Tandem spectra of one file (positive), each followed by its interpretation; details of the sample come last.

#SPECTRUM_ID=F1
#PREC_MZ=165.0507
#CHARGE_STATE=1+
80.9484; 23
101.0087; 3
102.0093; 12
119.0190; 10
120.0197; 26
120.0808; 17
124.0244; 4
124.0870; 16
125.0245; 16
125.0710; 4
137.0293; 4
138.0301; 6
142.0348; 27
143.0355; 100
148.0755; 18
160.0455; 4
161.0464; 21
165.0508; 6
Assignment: Reads as magnesium adduct ion (MgC6H9N2O2+). A better scan would help confirm this. Confidence 0.92. It comes off at 20.5 min. CE 30.

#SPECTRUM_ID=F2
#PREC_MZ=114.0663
70.0657; 1
72.0449; 2 <C3H6NO+>
72.0812; 1
79.0548; 1
86.0604; 2
86.0717; 12 <C3H8N3+>
96.0813; 1
97.0762; 1
104.0821; 1
112.0945; 1
114.0664; 100 <precursor>
Assignment: Tentatively Creatinine, CN1CC(=O)NC1=N or a related isomer (C4H7N3O, [M+H]+). Likely class: Carboxylic acids and derivatives. Confidence 0.53. It comes off at 20.5 min. CE 30.
Structure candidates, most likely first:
  Creatinine, CN1CC(=O)NC1=N as [M+H]+ 0.38
  Creatine, CN(CC(=O)O)C(=N)N as [M+H-H2O]+ 0.07
  other 0.55

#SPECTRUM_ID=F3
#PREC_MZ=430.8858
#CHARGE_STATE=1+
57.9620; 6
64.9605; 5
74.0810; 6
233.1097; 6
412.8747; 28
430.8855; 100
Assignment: Likely inorganic or metal-containing ion. Confidence 0.65. It comes off at 20.6 min. CE 30.

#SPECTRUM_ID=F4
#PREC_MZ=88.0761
52.9728; 1
53.0391; 4 <C4H5+>
58.0657; 2
59.0497; 7 <C3H7O+>
60.0450; 2 <C2H6NO+>
70.0657; 45 <C4H8N+>
71.0497; 7 <C4H7O+>
71.0860; 1
88.0761; 100 <precursor>
Assignment: Ion C4H10NO+, likely [M+H]+ of C4H9NO; structure open. Confidence 0.87. It comes off at 20.5 min. CE 30.
Structure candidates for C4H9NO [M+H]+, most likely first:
  3-aminobut-3-en-2-ol, C=C(N)C(C)O 0.12
  1-aminobut-3-en-1-ol, C=CCC(N)O 0.04
  2-methylazetidin-2-ol, CC1(O)CCN1 0.04
  other 0.80

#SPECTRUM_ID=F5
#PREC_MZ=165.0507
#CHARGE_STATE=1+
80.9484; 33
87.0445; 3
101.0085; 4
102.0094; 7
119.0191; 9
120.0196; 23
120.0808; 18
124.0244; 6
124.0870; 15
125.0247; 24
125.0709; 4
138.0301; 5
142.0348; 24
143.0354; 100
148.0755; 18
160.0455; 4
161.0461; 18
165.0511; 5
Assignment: Reads as magnesium adduct ion (MgC6H9N2O2+). A better scan would help confirm this. Confidence 0.92. It comes off at 20.6 min. CE 30.

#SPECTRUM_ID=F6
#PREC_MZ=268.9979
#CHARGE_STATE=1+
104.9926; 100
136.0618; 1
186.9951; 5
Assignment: Reads as salt cluster ion (C6H9O6Na4+). Confidence 0.97. It comes off at 20.5 min. CE 30.

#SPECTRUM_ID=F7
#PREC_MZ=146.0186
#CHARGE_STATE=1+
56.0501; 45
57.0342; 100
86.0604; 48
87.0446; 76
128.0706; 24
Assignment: Unassigned. It comes off at 20.6 min. CE 30.

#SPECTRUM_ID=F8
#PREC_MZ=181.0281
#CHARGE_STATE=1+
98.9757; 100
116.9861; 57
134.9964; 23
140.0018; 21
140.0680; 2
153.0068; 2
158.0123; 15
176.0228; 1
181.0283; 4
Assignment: Reads as calcium adduct ion (CaC6H9N2O2+). Confidence 0.89. It comes off at 20.5 min. CE 30.

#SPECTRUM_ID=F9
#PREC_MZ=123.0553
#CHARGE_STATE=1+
78.0342; 1
80.0500; 15 <C5H6N+>
96.0448; 4 <C5H6NO+>
106.0290; 1 <C6H4NO+>
123.0554; 100 <precursor>
Assignment: Tentatively Nicotinamide, NC(=O)c1cccnc1 (C6H6N2O, [M+H]+). Likely class: Pyridines and derivatives. Confidence 0.64. It comes off at 20.5 min. CE 30.
Structure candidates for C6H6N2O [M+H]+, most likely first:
  Nicotinamide, NC(=O)c1cccnc1 0.64
  other 0.36

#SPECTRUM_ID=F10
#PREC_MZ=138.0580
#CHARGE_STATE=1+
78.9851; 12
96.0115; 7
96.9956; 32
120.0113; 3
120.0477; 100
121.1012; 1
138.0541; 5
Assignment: Precursor loses H2O to 120.0477, C3H9N to 78.9851. It comes off at 20.5 min. CE 30.

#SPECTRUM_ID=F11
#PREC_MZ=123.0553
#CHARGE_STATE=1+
78.0343; 1
80.0500; 15 <C5H6N+>
96.0448; 4 <C5H6NO+>
106.0290; 1 <C6H4NO+>
123.0555; 100 <precursor>
Assignment: Tentatively Nicotinamide, NC(=O)c1cccnc1 (C6H6N2O, [M+H]+). Likely class: Pyridines and derivatives. Confidence 0.64. It comes off at 20.6 min. CE 30.
Structure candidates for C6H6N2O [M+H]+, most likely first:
  Nicotinamide, NC(=O)c1cccnc1 0.64
  other 0.36

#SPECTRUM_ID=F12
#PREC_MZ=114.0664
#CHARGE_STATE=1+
58.0657; 1 <C3H8N+>
69.0704; 1
70.0657; 1
72.0449; 1 <C3H6NO+>
72.0813; 2
79.0547; 1
86.0604; 2
86.0717; 13 <C3H8N3+>
97.0762; 1
104.0821; 1
114.0664; 100 <precursor>
Assignment: Tentatively Creatinine, CN1CC(=O)NC1=N or a related isomer (C4H7N3O, [M+H]+). Confidence 0.53. It comes off at 20.6 min. CE 30.
Structure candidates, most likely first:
  Creatinine, CN1CC(=O)NC1=N as [M+H]+ 0.38
  Creatine, CN(CC(=O)O)C(=N)N as [M+H-H2O]+ 0.07
  other 0.55

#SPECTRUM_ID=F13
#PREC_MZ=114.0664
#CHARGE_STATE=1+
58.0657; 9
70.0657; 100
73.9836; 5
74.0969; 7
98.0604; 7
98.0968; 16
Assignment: Ion formula C4H8N3O+; adduct and structure open. A better scan would help confirm this. It comes off at 20.5 min. CE 30.

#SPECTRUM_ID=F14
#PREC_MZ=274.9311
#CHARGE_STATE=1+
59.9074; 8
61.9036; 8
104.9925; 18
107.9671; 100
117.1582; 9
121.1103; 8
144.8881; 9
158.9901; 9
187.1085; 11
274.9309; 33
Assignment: Likely inorganic or metal-containing ion. A better scan would help confirm this. Confidence 0.78. It comes off at 20.5 min. CE 30.

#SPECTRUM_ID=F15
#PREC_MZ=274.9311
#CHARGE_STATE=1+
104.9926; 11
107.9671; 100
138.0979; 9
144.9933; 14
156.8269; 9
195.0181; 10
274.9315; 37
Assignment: Likely inorganic or metal-containing ion. A better scan would help confirm this. Confidence 0.78. It comes off at 20.6 min. CE 30.

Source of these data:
Organism: Mus musculus
Instrument: Thermo Q Exactive HF-X Orbitrap
Study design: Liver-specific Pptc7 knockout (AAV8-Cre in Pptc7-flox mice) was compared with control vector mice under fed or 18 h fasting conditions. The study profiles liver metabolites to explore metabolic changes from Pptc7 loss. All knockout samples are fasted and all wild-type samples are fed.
Material: Liver
Method: HILIC positive mode
Treatment: fed (control)
Extract: acetonitrile/methanol/water 4/4/2
Genotype: wild type
Dataset: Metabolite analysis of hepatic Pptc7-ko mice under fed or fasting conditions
